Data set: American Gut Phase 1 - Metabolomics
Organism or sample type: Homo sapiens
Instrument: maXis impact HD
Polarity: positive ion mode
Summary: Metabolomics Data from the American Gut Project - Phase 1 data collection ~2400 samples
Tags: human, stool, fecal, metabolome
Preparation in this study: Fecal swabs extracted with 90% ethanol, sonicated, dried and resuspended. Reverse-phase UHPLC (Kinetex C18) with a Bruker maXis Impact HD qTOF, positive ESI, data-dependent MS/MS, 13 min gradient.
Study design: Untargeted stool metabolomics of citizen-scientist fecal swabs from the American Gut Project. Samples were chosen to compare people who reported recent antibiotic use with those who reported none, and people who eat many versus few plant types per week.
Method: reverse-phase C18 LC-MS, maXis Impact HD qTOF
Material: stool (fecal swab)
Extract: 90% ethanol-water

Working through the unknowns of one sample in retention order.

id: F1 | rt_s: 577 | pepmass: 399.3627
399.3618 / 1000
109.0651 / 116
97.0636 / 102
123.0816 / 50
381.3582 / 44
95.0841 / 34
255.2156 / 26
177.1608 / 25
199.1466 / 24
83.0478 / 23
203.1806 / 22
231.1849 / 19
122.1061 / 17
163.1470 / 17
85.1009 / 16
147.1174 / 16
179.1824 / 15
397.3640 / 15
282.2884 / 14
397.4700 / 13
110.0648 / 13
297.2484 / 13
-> Ion C28H47O+, likely [M+H]+ of C28H46O; structure open.

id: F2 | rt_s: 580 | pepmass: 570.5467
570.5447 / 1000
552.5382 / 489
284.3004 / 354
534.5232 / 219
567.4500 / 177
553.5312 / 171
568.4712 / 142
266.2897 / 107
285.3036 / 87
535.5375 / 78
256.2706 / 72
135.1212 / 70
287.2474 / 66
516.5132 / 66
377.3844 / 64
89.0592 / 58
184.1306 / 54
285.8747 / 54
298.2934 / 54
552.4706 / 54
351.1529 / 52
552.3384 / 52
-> Composition C35H72NO4+; not identified further.

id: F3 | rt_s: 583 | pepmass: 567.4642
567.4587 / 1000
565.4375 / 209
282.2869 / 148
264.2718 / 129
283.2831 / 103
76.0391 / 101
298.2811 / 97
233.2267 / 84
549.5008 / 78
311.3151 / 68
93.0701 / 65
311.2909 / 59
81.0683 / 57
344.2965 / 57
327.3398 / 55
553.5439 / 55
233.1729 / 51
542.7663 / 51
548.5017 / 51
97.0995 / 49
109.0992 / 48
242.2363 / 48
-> Low-mass fragments fit 93.0701 C7H9+, 76.0391 C2H6NO2+. Formula: undetermined. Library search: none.

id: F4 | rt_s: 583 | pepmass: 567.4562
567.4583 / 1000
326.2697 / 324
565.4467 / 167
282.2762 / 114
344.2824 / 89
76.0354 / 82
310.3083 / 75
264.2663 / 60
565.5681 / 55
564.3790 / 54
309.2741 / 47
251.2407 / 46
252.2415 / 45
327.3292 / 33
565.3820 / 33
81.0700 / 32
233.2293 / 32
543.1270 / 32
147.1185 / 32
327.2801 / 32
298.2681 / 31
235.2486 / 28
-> Low-mass fragments fit 81.0700 C6H9+. Formula: undetermined. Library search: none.

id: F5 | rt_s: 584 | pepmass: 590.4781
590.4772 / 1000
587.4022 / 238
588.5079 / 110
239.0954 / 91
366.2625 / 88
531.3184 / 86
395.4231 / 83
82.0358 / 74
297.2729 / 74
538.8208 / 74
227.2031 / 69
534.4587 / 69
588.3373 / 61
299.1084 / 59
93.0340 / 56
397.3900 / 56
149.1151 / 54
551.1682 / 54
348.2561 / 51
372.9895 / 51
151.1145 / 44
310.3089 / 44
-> Tentative composition C34H65NNaO5+. This ion alone may not settle the call.

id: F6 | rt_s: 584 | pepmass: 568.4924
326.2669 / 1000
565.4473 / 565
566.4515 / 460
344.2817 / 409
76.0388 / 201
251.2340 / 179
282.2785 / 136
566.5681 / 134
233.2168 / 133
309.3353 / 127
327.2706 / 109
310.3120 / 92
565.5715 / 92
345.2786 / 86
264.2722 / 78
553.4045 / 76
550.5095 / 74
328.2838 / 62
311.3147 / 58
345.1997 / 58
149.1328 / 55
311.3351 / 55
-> Tentative composition C34H66NO5+. This scan alone may not settle the call.

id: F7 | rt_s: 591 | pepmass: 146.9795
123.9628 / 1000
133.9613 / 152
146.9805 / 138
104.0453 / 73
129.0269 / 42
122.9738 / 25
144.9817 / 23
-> Reads as inorganic or metal-containing ion.

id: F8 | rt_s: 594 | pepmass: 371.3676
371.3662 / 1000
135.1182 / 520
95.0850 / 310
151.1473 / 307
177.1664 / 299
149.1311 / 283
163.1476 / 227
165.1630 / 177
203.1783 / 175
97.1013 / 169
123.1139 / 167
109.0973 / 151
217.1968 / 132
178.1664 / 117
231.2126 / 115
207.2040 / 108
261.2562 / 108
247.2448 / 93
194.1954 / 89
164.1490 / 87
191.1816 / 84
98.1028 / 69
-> Composition C27H47+; not identified further.

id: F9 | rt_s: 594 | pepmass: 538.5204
264.2671 / 1000 C18H34N+
520.5067 / 514 C34H66NO2+ loss of H2O
521.5149 / 365
282.2819 / 344
265.2715 / 208
270.2801 / 144
522.5248 / 133
503.4992 / 114
252.2745 / 94
283.2793 / 90
490.5039 / 83
502.5006 / 83
253.2659 / 81
299.0592 / 74
298.2768 / 68
95.0851 / 66 C7H11+
281.3046 / 66
295.2460 / 66
214.0901 / 63
214.1706 / 63
81.0678 / 50
126.0703 / 50
-> Tentatively the lipid Cer 34:1;O2 (C34H67NO3, [M+H]+). This scan alone may not settle the call.

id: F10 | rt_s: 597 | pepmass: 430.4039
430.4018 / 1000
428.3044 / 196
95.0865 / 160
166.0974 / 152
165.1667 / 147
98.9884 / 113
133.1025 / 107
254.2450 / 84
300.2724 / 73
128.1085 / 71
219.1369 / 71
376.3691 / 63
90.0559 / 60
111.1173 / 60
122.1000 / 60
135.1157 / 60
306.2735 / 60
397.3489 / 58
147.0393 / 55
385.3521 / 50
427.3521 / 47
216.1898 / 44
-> Tentative composition C29H52NO+. This scan alone may not settle the call.

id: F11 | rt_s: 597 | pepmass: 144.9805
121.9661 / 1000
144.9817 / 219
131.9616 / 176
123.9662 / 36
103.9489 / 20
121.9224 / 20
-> Reads as inorganic or metal-containing ion.

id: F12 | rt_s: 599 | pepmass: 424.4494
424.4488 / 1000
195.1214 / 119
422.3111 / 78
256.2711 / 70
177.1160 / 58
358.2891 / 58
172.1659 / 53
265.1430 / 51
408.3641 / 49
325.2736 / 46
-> Tentative composition C28H58NO+. This scan alone may not settle the call.

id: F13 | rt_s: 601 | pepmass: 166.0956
124.0866 / 1000 C6H10N3+ loss of C2H2O
166.0969 / 930 C8H12N3O+ precursor
125.0592 / 127
125.0824 / 76
148.0825 / 70
124.1125 / 67
149.0724 / 67
83.0594 / 55 C4H7N2+ loss of C4H5NO
-> Ion C8H12N3O+, likely [M+H]+ of C8H11N3O; structure open.
Ranked candidates for C8H11N3O [M+H]+: CC(=O)Nc1ccc(C)c(N)n1 (in silico) 0.08 | CC(=O)Nc1cc(C)cc(N)n1 (in silico) 0.04 | CC(=O)Nc1nc(N)ccc1C (in silico) 0.03 | something else 0.85

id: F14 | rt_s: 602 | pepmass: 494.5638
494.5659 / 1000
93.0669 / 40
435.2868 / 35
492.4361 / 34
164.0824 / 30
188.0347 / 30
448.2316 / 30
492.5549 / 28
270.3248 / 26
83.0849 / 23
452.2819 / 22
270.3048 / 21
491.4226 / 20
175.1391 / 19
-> Tentative composition C34H72N+. This scan alone may not settle the call.

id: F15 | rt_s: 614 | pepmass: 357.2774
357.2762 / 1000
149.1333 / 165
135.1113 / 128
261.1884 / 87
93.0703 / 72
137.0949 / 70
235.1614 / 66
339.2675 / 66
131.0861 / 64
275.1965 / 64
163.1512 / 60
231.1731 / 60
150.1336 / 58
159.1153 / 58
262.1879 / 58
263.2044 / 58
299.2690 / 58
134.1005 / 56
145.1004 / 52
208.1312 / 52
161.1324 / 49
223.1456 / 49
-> Composition C24H37O2+; not identified further. This scan alone may not settle the call.

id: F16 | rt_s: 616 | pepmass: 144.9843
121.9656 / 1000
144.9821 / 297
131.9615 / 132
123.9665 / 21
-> Reads as inorganic or metal-containing ion.

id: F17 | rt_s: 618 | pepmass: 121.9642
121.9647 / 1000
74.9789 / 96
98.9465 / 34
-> Reads as inorganic or metal-containing ion. This scan alone may not settle the call.

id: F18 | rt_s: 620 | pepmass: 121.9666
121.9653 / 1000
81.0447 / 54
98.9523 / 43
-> Reads as inorganic or metal-containing ion. This scan alone may not settle the call.

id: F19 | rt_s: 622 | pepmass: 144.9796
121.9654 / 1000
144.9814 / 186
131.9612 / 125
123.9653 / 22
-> Reads as inorganic or metal-containing ion. This scan alone may not settle the call.

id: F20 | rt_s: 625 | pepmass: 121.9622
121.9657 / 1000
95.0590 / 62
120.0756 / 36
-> Reads as inorganic or metal-containing ion. This scan alone may not settle the call.

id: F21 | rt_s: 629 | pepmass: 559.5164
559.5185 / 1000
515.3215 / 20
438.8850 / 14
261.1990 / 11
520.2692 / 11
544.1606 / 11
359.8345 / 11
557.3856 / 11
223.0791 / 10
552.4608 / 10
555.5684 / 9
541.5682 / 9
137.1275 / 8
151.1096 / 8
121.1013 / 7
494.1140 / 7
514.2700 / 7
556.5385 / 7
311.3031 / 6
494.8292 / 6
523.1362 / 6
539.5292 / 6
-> Composition C34H68N2NaO2+; not identified further. This ion alone may not settle the call.

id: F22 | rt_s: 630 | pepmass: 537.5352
282.2794 / 1000 C18H36NO+
537.5344 / 438 C34H69N2O2+ precursor
299.3064 / 191 C18H39N2O+
283.2787 / 187
281.2958 / 103 C18H37N2+
300.3068 / 53
535.4595 / 32
310.3061 / 27
534.3707 / 23
-> Ion C34H69N2O2+, likely [M+H]+ of C34H68N2O2; structure open. This scan alone may not settle the call.
Ranked candidates for C34H68N2O2 [M+H]+: N-[2-(hexadecanoylamino)ethyl]hexadecanamide, CCCCCCCCCCCCCCCC(=O)NCCNC(=O)CCCCCCCCCCCCCCC 0.24 | 2-hexyl-N-[2-(2-hexyldecanoylamino)ethyl]decanamide, CCCCCCCCC(CCCCCC)C(=O)NCCNC(=O)C(CCCCCC)CCCCCCCC 0.04 | something else 0.72
